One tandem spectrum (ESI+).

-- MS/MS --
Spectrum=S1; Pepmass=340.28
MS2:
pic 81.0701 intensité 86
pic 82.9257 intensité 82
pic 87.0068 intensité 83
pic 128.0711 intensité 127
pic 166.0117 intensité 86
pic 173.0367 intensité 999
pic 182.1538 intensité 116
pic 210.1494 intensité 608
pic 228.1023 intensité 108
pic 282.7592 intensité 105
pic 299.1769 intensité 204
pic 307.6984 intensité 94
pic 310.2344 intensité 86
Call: Fragments with one fitting formula: 128.0711 C6H10NO2+, 81.0701 C6H9+. Eluted at 10.7 min.

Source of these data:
Source given for the study: environmental samples
Instrument: Q Exactive
Method: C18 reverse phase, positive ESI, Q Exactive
Material: seawater dissolved organic matter
Extract: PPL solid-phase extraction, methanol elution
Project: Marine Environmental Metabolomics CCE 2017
